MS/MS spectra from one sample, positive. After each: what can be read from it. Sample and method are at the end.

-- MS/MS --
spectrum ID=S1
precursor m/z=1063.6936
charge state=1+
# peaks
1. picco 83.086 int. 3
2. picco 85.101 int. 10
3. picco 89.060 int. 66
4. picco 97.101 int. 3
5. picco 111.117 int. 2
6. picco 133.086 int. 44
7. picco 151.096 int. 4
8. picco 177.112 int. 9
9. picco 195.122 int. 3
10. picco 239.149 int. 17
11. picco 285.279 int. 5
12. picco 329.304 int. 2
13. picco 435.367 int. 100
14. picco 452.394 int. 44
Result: Fragments with one fitting formula: 133.086 C6H13O3+, 89.060 C4H9O2+, 85.101 C6H13+. Possible markers: 133.086 (polyethylene glycol unit), 89.060 (polyethylene glycol unit). Observed at 6.6 min.

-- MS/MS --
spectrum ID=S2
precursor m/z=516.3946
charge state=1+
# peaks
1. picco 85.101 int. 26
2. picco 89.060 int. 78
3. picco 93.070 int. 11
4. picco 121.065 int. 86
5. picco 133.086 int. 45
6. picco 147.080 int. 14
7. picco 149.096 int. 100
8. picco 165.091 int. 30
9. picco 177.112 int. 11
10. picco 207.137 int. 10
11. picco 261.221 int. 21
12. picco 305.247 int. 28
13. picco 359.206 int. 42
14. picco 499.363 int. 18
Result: Fragments with one fitting formula: 149.096 C10H13O+, 133.086 C6H13O3+, 121.065 C8H9O+, 93.070 C7H9+, 89.060 C4H9O2+, 85.101 C6H13+. Possible markers: 133.086 (polyethylene glycol unit), 89.060 (polyethylene glycol unit). Observed at 6.7 min.

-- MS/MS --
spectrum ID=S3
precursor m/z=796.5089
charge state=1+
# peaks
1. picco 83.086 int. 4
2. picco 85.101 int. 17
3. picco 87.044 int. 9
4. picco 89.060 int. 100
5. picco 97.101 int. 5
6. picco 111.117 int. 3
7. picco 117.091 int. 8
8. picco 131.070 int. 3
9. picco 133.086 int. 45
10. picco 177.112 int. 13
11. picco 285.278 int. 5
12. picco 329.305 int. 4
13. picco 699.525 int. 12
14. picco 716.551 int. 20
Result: [M+NH4]+ of C36H74O15S; a weak lead is CCCCCCCCCCCCCCOCCOCCOCCOCCOCCOCCOCCOCCOCCOCCOCCOS(=O)(=O)O or something close to it. (p = 0.57). Observed at 6.9 min.
Candidates for C36H74O15S [M+NH4]+, with the chance of each: CCCCCCCCCCCCCCOCCOCCOCCOCCOCCOCCOCCOCCOCCOCCOCCOS(=O)(=O)O, p=0.57; none of these, p=0.43
Assigned peaks: m/z 85.101 C6H13+; m/z 87.044 C4H7O2+; m/z 89.060 C4H9O2+; m/z 97.101 C7H13+; m/z 117.091 C6H13O2+; m/z 133.086 C6H13O3+; m/z 177.112 C8H17O4+; m/z 285.278 C18H37O2+; m/z 699.525 C36H75O12+ (loss of H3NO3S)

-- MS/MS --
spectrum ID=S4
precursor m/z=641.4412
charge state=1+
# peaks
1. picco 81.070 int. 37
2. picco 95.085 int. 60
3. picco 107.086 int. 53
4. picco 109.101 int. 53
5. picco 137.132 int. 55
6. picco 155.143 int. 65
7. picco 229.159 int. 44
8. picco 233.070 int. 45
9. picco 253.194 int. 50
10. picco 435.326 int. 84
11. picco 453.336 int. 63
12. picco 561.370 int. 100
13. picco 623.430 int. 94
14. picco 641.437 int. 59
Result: Ion formula C39H61O7+; adduct and structure open. (p = 0.95). Observed at 6.7 min.
Assigned peaks: m/z 81.070 C6H9+; m/z 95.085 C7H11+; m/z 107.086 C8H11+; m/z 109.101 C8H13+; m/z 137.132 C10H17+; m/z 155.143 C10H19O+; m/z 229.159 C16H21O+; m/z 253.194 C19H25+; m/z 435.326 C30H43O2+; m/z 453.336 C30H45O3+; m/z 623.430 C39H59O6+ (loss of H2O); m/z 641.437 C39H61O7+ precursor

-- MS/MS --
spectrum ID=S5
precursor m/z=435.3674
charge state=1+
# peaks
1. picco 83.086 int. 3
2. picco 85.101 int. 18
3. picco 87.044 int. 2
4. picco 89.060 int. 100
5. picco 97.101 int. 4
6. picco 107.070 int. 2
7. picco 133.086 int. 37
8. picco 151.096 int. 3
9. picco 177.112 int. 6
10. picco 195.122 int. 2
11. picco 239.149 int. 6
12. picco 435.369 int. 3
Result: [M+H]+ of C24H50O6; a weak lead is CCCCCCCCCCCCCCOCCOCCOCCOCCOCCO or something close to it. (p = 0.57). Observed at 6.5 min.
Candidates for C24H50O6 [M+H]+, with the chance of each: CCCCCCCCCCCCCCOCCOCCOCCOCCOCCO, p=0.57; none of these, p=0.43
Assigned peaks: m/z 85.101 C6H13+; m/z 239.149 C10H23O6+; m/z 435.369 C24H51O6+ precursor

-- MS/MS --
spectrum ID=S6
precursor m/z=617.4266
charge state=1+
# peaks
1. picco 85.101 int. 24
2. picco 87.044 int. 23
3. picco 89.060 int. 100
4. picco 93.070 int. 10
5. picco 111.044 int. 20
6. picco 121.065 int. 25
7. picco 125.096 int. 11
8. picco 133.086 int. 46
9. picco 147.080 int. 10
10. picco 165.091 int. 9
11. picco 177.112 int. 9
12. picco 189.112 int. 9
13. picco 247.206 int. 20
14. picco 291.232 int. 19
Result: Likely Nonoxynol-9, CCCCCCCCCc1ccc(OCCOCCOCCOCCOCCOCCOCCOCCOCCO)cc1 or a close isomer (C33H60O10, [M+H]+). (p = 0.79). Observed at 6.3 min.
Candidates for C33H60O10 [M+H]+, with the chance of each: Nonoxynol-9, CCCCCCCCCc1ccc(OCCOCCOCCOCCOCCOCCOCCOCCOCCO)cc1, p=0.48; CCC(C)CCC(CC)c1ccc(OCCOCCOCCOCCOCCOCCOCCOCCOCCO)cc1, p=0.10; CCCCCCCCCc1ccccc1OCCOCCOCCOCCOCCOCCOCCOCCOCCO, p=0.06; CCC(C)CC(C)(CC)c1ccc(OCCOCCOCCOCCOCCOCCOCCOCCOCCO)cc1, p=0.04; none of these, p=0.32
Assigned peaks: m/z 85.101 C6H13+; m/z 87.044 C4H7O2+; m/z 89.060 C4H9O2+; m/z 93.070 C7H9+; m/z 111.044 C6H7O2+; m/z 121.065 C8H9O+; m/z 125.096 C8H13O+; m/z 133.086 C6H13O3+; m/z 147.080 C10H11O+; m/z 165.091 C10H13O2+; m/z 177.112 C8H17O4+; m/z 189.112 C9H17O4+; m/z 247.206 C17H27O+; m/z 291.232 C19H31O2+

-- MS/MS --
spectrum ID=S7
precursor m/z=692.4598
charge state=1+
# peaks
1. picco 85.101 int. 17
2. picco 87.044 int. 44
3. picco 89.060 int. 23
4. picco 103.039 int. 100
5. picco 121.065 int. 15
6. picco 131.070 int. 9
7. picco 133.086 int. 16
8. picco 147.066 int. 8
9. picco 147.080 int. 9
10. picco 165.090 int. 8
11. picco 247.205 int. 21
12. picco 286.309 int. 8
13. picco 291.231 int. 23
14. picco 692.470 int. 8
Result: [M+NH4]+ of C35H62O12; a weak lead is CCCCCCCCCc1ccc(OCCOCCOCCOCCOCCOCCOCCOCCOCCOCC(=O)O)cc1 or something close to it. (p = 0.52). Observed at 6.3 min.
Candidates for C35H62O12 [M+NH4]+, with the chance of each: CCCCCCCCCc1ccc(OCCOCCOCCOCCOCCOCCOCCOCCOCCOCC(=O)O)cc1, p=0.27; CCC(C)CCC(CC)c1ccc(OCCOCCOCCOCCOCCOCCOCCOCCOCCOCC(=O)O)cc1, p=0.03; none of these, p=0.70
Assigned peaks: m/z 85.101 C6H13+; m/z 87.044 C4H7O2+; m/z 89.060 C4H9O2+; m/z 103.039 C4H7O3+; m/z 121.065 C8H9O+; m/z 131.070 C6H11O3+; m/z 133.086 C6H13O3+; m/z 147.066 C6H11O4+; m/z 147.080 C10H11O+; m/z 165.090 C10H13O2+; m/z 247.205 C17H27O+; m/z 286.309 C18H40NO+; m/z 291.231 C19H31O2+

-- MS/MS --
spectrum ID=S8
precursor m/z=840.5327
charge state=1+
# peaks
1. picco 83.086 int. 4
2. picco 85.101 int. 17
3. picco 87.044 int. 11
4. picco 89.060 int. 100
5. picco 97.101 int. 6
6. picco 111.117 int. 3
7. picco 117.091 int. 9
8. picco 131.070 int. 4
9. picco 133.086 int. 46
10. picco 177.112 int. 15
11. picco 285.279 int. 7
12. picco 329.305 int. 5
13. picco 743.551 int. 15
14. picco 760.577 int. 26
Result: [M+NH4]+ of C38H78O16S; a weak lead is CCCCCCCCCCCCCCOCCOCCOCCOCCOCCOCCOCCOCCOCCOCCOCCOCCOS(=O)(=O)O or something close to it. (p = 0.64). Observed at 6.9 min.
Candidates for C38H78O16S [M+NH4]+, with the chance of each: CCCCCCCCCCCCCCOCCOCCOCCOCCOCCOCCOCCOCCOCCOCCOCCOCCOS(=O)(=O)O, p=0.64; none of these, p=0.36
Assigned peaks: m/z 85.101 C6H13+; m/z 87.044 C4H7O2+; m/z 89.060 C4H9O2+; m/z 97.101 C7H13+; m/z 117.091 C6H13O2+; m/z 133.086 C6H13O3+; m/z 177.112 C8H17O4+; m/z 285.279 C18H37O2+; m/z 329.305 C20H41O3+; m/z 743.551 C38H79O13+ (loss of H3NO3S)

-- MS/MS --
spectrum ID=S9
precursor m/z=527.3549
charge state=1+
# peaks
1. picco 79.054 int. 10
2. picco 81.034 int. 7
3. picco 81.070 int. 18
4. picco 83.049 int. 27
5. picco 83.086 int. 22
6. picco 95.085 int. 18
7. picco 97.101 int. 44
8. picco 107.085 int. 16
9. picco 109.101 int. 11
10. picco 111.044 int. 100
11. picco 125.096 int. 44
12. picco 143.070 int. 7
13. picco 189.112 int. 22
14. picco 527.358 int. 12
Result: Tentative formulas, best first: C27H52NaO8+ (score 0.23, explains 94%). Fragments with one fitting formula: 143.070 C7H11O3+, 125.096 C8H13O+, 111.044 C6H7O2+, 109.101 C8H13+, 107.085 C8H11+, 97.101 C7H13+, 95.085 C7H11+, 83.086 C6H11+, 83.049 C5H7O+, 81.070 C6H9+, 81.034 C5H5O+, 79.054 C6H7+. Observed at 7.0 min.

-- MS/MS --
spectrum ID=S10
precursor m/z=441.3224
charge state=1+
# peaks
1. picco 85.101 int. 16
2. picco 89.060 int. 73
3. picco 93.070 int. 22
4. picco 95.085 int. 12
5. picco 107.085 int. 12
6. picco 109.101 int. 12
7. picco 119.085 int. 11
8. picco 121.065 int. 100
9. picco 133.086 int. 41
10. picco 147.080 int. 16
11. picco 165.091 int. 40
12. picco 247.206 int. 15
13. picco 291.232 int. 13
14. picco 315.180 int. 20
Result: [M+H]+ of C25H44O6; a weak lead is CCCCCCCCCc1ccc(OCCOCCOCCOCCOCCO)cc1 or something close to it. (p = 0.52). Observed at 6.5 min.
Candidates for C25H44O6 [M+H]+, with the chance of each: CCCCCCCCCc1ccc(OCCOCCOCCOCCOCCO)cc1, p=0.27; CCCCCCC(C)(C)c1ccc(OCCOCCOCCOCCOCCO)cc1, p=0.14; none of these, p=0.59
Assigned peaks: m/z 85.101 C6H13+; m/z 93.070 C7H9+; m/z 95.085 C7H11+; m/z 107.085 C8H11+; m/z 109.101 C8H13+; m/z 119.085 C9H11+; m/z 121.065 C8H9O+; m/z 147.080 C10H11O+; m/z 165.091 C10H13O2+; m/z 247.206 C17H27O+; m/z 291.232 C19H31O2+; m/z 315.180 C16H27O6+

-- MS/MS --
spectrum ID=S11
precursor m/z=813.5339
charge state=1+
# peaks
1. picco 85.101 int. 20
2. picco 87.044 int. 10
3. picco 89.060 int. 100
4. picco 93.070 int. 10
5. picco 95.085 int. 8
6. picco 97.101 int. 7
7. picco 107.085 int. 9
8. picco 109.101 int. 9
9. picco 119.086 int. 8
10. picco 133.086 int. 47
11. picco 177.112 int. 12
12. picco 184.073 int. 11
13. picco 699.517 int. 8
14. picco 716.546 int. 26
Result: Fragments with one fitting formula: 133.086 C6H13O3+, 119.086 C9H11+, 109.101 C8H13+, 107.085 C8H11+, 97.101 C7H13+, 95.085 C7H11+, 93.070 C7H9+, 89.060 C4H9O2+, 87.044 C4H7O2+, 85.101 C6H13+. Possible markers: 133.086 (polyethylene glycol unit), 89.060 (polyethylene glycol unit). Observed at 6.9 min.

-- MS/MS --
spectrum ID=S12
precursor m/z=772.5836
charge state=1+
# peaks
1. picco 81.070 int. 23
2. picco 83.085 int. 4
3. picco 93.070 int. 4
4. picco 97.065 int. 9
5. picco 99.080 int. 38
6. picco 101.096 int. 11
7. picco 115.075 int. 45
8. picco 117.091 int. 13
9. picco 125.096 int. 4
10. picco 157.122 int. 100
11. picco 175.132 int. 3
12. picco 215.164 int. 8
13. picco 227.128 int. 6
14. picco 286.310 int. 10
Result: Fragments with one fitting formula: 157.122 C9H17O2+, 117.091 C6H13O2+, 115.075 C6H11O2+, 101.096 C6H13O+, 99.080 C6H11O+, 97.065 C6H9O+, 81.070 C6H9+. Observed at 6.8 min.

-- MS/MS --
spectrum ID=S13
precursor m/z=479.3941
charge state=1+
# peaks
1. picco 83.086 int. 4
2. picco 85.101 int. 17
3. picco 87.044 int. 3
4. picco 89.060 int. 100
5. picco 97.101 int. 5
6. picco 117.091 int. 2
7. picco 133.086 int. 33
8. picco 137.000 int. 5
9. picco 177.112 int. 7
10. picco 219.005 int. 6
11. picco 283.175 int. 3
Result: [M+H]+ of C26H54O7; a weak lead is 3,6,9,12,15,18-Hexaoxadotriacontan-1-ol, CCCCCCCCCCCCCCOCCOCCOCCOCCOCCOCCO or something close to it. Class: Organooxygen compounds. (p = 0.57). Observed at 6.6 min.
Candidates for C26H54O7 [M+H]+, with the chance of each: 3,6,9,12,15,18-Hexaoxadotriacontan-1-ol, CCCCCCCCCCCCCCOCCOCCOCCOCCOCCOCCO, p=0.57; none of these, p=0.43
Assigned peaks: m/z 85.101 C6H13+; m/z 97.101 C7H13+

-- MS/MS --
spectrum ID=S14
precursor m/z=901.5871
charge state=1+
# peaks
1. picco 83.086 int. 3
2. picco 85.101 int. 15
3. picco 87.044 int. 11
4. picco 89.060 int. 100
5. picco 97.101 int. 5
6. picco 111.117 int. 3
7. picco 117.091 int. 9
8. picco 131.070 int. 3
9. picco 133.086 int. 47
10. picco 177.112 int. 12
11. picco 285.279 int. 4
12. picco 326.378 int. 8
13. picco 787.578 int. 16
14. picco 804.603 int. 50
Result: Ion formula probably C40H89N2O17S+. Another ion of the same compound would help confirm this. (p = 0.85). Observed at 6.9 min.
Assigned peaks: m/z 85.101 C6H13+; m/z 87.044 C4H7O2+; m/z 89.060 C4H9O2+; m/z 97.101 C7H13+; m/z 117.091 C6H13O2+; m/z 133.086 C6H13O3+; m/z 177.112 C8H17O4+; m/z 285.279 C18H37O2+; m/z 326.378 C22H48N+

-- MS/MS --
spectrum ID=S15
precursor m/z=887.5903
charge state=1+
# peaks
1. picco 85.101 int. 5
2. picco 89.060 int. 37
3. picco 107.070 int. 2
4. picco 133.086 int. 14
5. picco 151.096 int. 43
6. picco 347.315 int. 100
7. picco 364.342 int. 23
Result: Fragments with one fitting formula: 133.086 C6H13O3+, 89.060 C4H9O2+. Possible markers: 89.060 (polyethylene glycol unit). Observed at 6.3 min.

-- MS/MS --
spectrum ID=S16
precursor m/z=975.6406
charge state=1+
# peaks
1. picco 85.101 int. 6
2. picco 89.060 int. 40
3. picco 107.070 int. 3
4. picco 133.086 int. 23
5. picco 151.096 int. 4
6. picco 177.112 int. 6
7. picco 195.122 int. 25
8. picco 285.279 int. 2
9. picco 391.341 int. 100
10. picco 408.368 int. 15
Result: Fragments with one fitting formula: 133.086 C6H13O3+, 89.060 C4H9O2+, 85.101 C6H13+. Possible markers: 133.086 (polyethylene glycol unit), 89.060 (polyethylene glycol unit). Observed at 6.4 min.

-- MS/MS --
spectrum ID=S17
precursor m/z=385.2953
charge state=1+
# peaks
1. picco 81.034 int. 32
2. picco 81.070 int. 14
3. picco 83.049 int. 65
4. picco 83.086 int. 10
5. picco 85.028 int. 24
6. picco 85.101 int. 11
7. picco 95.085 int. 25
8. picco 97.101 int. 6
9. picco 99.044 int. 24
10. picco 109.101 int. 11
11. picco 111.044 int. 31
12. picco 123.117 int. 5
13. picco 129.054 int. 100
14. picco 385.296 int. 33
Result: [M+H-H2O]+ of C22H42O6; a weak lead is Span 40, CCCCCCCCCCCCCCCC(=O)OCC(O)C1OCC(O)C1O or something close to it. (p = 0.55). Observed at 7.0 min.
Candidates, with the chance of each: Span 40, CCCCCCCCCCCCCCCC(=O)OCC(O)C1OCC(O)C1O as [M+H-H2O]+, p=0.55; CCCCCCCCCCCCCCCC(=O)OC1COC2C(O)COC12 as [M+H]+, p=0.22; 2,3,4,5,6-pentahydroxyhexyl hexadecanoate, CCCCCCCCCCCCCCCC(=O)OCC(O)C(O)C(O)C(O)CO as [M+H-2H2O]+, p=0.04; none of these, p=0.19
Assigned peaks: m/z 81.034 C5H5O+; m/z 81.070 C6H9+; m/z 83.049 C5H7O+; m/z 83.086 C6H11+; m/z 85.028 C4H5O2+; m/z 85.101 C6H13+; m/z 95.085 C7H11+; m/z 97.101 C7H13+; m/z 99.044 C5H7O2+; m/z 109.101 C8H13+; m/z 111.044 C6H7O2+; m/z 123.117 C9H15+; m/z 129.054 C6H9O3+; m/z 385.296 C22H41O5+ precursor

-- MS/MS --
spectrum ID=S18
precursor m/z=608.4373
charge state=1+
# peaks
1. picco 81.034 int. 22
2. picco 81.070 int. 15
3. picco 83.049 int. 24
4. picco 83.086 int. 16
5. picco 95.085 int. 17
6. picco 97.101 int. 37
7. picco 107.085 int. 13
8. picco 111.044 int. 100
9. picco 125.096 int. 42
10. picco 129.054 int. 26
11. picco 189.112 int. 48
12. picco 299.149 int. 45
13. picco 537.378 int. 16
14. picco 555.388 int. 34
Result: Tentative formulas, best first: C31H62NO10+ (score 0.59, explains 100%). If right, neutral C31H58O10, [M+NH4]+. Assuming C31H62NO10+: peaks explained: 555.388 C31H55O8+, 537.378 C31H53O7+, 299.149 C15H23O6+, 189.112 C9H17O4+, 129.054 C6H9O3+, 125.096 C8H13O+, 111.044 C6H7O2+, 107.085 C8H11+, 97.101 C7H13+, 95.085 C7H11+, 83.086 C6H11+, 83.049 C5H7O+, 81.070 C6H9+, 81.034 C5H5O+. Observed at 7.0 min.

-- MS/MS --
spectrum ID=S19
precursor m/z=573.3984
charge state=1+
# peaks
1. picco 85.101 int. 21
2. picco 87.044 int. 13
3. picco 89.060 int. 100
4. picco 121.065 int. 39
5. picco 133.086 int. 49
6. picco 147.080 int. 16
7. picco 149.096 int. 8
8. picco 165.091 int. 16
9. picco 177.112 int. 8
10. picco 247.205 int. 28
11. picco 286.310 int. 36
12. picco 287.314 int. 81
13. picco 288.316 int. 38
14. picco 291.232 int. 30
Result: [M+H]+ of C31H56O9; a weak lead is CCCCCCCCCc1ccc(OCCOCCOCCOCCOCCOCCOCCOCCO)cc1 or something close to it. Class: Phenol ethers. (p = 0.52). Observed at 6.4 min.
Candidates for C31H56O9 [M+H]+, with the chance of each: CCCCCCCCCc1ccc(OCCOCCOCCOCCOCCOCCOCCOCCO)cc1, p=0.24; CCCCCCC(C)(C)c1ccc(OCCOCCOCCOCCOCCOCCOCCOCCO)cc1, p=0.06; CCC(C)CCC(CC)c1ccc(OCCOCCOCCOCCOCCOCCOCCOCCO)cc1, p=0.03; none of these, p=0.67
Assigned peaks: m/z 85.101 C6H13+; m/z 87.044 C4H7O2+; m/z 121.065 C8H9O+; m/z 147.080 C10H11O+; m/z 149.096 C10H13O+; m/z 165.091 C10H13O2+; m/z 247.205 C17H27O+; m/z 291.232 C19H31O2+

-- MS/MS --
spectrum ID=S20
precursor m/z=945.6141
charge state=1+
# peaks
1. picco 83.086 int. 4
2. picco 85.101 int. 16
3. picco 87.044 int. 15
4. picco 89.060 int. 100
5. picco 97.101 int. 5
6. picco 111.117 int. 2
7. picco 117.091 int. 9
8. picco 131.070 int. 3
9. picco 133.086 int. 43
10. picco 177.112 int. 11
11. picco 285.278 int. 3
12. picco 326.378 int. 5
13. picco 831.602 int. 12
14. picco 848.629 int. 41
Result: Fragments with one fitting formula: 133.086 C6H13O3+, 117.091 C6H13O2+, 97.101 C7H13+, 89.060 C4H9O2+, 87.044 C4H7O2+, 85.101 C6H13+. Possible markers: 133.086 (polyethylene glycol unit), 89.060 (polyethylene glycol unit). Observed at 6.9 min.

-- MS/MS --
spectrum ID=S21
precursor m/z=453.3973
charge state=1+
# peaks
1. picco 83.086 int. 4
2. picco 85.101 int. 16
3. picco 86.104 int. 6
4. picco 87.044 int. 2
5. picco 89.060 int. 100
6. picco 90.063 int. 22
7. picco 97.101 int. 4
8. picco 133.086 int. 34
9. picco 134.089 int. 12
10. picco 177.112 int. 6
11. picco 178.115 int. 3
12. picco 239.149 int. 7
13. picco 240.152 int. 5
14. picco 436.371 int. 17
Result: Likely formula C24H50O6 ([M+NH4]+, ion C24H54NO6+). Class: Organooxygen compounds. The selected precursor is its M+1 isotope peak. (p = 0.85). Observed at 6.6 min.

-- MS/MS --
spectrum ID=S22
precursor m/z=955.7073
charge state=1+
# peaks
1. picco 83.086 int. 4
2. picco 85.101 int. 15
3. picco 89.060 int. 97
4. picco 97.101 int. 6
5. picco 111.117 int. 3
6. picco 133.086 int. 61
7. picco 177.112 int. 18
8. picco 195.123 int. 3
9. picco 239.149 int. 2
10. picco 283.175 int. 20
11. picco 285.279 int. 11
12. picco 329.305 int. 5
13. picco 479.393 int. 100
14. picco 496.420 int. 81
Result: Fragments with one fitting formula: 133.086 C6H13O3+, 97.101 C7H13+, 89.060 C4H9O2+, 85.101 C6H13+. Possible markers: 133.086 (polyethylene glycol unit), 89.060 (polyethylene glycol unit). Observed at 6.7 min.

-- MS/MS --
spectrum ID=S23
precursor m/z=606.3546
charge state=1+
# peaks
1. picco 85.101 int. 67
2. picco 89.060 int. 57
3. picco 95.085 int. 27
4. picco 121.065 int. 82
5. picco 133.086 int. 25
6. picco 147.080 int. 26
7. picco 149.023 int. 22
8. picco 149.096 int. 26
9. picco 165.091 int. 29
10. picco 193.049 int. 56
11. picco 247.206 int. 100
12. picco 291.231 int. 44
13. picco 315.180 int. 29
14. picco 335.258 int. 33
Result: Tentative formulas, best first: C33H53NO7P+ (score 0.54, explains 100%). If right, neutral C33H52NO7P, [M+H]+. Assuming C33H53NO7P+: main product ions: 335.258 C21H35O3+, 291.231 C19H31O2+, 247.206 C17H27O+, 193.049 C10H9O4+, 165.091 C10H13O2+, 149.096 C10H13O+, 149.023 C8H5O3+, 147.080 C10H11O+, 121.065 C8H9O+, 95.085 C7H11+, 85.101 C6H13+. Observed at 7.0 min.

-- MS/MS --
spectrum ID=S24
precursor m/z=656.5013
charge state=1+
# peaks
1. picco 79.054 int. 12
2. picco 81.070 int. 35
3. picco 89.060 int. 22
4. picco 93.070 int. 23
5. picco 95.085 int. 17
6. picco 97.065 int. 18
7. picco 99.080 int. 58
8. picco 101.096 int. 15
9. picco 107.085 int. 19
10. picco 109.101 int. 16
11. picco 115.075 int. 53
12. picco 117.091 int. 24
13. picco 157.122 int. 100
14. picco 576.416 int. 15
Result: Fragments with one fitting formula: 157.122 C9H17O2+, 117.091 C6H13O2+, 115.075 C6H11O2+, 109.101 C8H13+, 107.085 C8H11+, 101.096 C6H13O+, 99.080 C6H11O+, 97.065 C6H9O+, 95.085 C7H11+, 93.070 C7H9+, 89.060 C4H9O2+, 81.070 C6H9+, 79.054 C6H7+. Possible markers: 89.060 (polyethylene glycol unit). Observed at 6.3 min.

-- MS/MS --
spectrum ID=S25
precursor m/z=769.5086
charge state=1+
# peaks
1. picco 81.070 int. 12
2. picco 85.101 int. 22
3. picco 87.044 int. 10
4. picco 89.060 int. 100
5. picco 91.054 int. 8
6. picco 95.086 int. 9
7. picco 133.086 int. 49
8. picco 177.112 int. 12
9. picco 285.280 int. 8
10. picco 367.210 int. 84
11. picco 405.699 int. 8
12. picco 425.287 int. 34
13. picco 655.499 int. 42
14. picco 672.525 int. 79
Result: Fragments with one fitting formula: 133.086 C6H13O3+, 95.086 C7H11+, 91.054 C7H7+, 89.060 C4H9O2+, 87.044 C4H7O2+, 85.101 C6H13+, 81.070 C6H9+. Possible markers: 133.086 (polyethylene glycol unit), 89.060 (polyethylene glycol unit). Observed at 6.8 min.

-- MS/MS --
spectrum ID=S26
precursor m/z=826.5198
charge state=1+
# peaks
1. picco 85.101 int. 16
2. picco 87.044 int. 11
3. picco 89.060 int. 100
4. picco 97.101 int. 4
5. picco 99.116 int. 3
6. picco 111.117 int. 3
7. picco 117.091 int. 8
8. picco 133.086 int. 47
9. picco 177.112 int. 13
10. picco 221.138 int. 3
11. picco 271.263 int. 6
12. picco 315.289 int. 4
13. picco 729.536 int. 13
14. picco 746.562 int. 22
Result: [M+NH4]+ of C37H76O16S; a weak lead is CCCCCCCCCCCCCOCCOCCOCCOCCOCCOCCOCCOCCOCCOCCOCCOCCOS(=O)(=O)O or something close to it. (p = 0.53). Observed at 6.2 min.
Candidates for C37H76O16S [M+NH4]+, with the chance of each: CCCCCCCCCCCCCOCCOCCOCCOCCOCCOCCOCCOCCOCCOCCOCCOCCOS(=O)(=O)O, p=0.53; none of these, p=0.47
Assigned peaks: m/z 85.101 C6H13+; m/z 87.044 C4H7O2+; m/z 89.060 C4H9O2+; m/z 97.101 C7H13+; m/z 117.091 C6H13O2+; m/z 133.086 C6H13O3+; m/z 177.112 C8H17O4+; m/z 271.263 C17H35O2+; m/z 729.536 C37H77O13+ (loss of H3NO3S)

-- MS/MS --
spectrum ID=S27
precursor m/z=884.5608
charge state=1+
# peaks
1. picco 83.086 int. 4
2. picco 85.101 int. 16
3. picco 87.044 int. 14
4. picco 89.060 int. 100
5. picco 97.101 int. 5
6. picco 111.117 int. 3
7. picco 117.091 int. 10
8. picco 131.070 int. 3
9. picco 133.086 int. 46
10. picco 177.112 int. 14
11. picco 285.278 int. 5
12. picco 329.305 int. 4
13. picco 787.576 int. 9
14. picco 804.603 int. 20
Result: [M+NH4]+ of C40H82O17S; a weak lead is CCCCCCCCCCCCCCOCCOCCOCCOCCOCCOCCOCCOCCOCCOCCOCCOCCOCCOS(=O)(=O)O or something close to it. (p = 0.52). Observed at 6.9 min.
Candidates for C40H82O17S [M+NH4]+, with the chance of each: CCCCCCCCCCCCCCOCCOCCOCCOCCOCCOCCOCCOCCOCCOCCOCCOCCOCCOS(=O)(=O)O, p=0.38; none of these, p=0.62
Assigned peaks: m/z 83.086 C6H11+; m/z 85.101 C6H13+; m/z 87.044 C4H7O2+; m/z 89.060 C4H9O2+; m/z 97.101 C7H13+; m/z 117.091 C6H13O2+; m/z 133.086 C6H13O3+; m/z 177.112 C8H17O4+; m/z 285.278 C18H37O2+; m/z 787.576 C40H83O14+ (loss of H3NO3S)

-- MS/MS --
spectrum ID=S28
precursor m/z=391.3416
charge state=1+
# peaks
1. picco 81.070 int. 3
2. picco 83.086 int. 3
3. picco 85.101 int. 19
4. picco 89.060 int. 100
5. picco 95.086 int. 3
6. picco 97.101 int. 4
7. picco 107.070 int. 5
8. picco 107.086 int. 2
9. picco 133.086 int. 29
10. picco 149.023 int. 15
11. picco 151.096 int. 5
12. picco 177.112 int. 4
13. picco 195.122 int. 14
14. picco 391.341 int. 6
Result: [M+H]+ of C22H46O5; a weak lead is 2-[2-[2-(2-tetradecoxyethoxy)ethoxy]ethoxy]ethanol, CCCCCCCCCCCCCCOCCOCCOCCOCCO or something close to it. Class: Organooxygen compounds. (p = 0.69). Observed at 6.7 min.
Candidates for C22H46O5 [M+H]+, with the chance of each: 2-[2-[2-(2-tetradecoxyethoxy)ethoxy]ethoxy]ethanol, CCCCCCCCCCCCCCOCCOCCOCCOCCO, p=0.69; none of these, p=0.31
Assigned peaks: m/z 85.101 C6H13+; m/z 107.070 C4H11O3+; m/z 151.096 C6H15O4+; m/z 195.122 C8H19O5+; m/z 391.341 C22H47O5+ precursor

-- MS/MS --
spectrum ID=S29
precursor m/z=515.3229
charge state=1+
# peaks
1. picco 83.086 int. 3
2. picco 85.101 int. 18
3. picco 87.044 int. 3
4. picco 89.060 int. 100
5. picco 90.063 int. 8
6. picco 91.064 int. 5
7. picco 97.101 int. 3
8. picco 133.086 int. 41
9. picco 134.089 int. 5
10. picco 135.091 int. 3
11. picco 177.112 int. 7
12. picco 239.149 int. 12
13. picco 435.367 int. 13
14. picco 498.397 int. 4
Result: [M+H]+ of C24H50O9S; a weak lead is CCCCCCCCCCCCCCOCCOCCOCCOCCOCCOS(=O)(=O)O or something close to it. Class: Organic sulfuric acids and derivatives. (p = 0.62). Observed at 6.6 min.
Candidates for C24H50O9S [M+H]+, with the chance of each: CCCCCCCCCCCCCCOCCOCCOCCOCCOCCOS(=O)(=O)O, p=0.62; none of these, p=0.38
Assigned peaks: m/z 85.101 C6H13+; m/z 89.060 C4H9O2+; m/z 133.086 C6H13O3+; m/z 177.112 C8H17O4+; m/z 239.149 C10H23O6+; m/z 435.367 C24H51O6+ (loss of SO3)

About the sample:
Study organism: Homo sapiens
Acquired on: Q Exactive
Sample: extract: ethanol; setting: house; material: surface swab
Data set: Homechem LCMS data
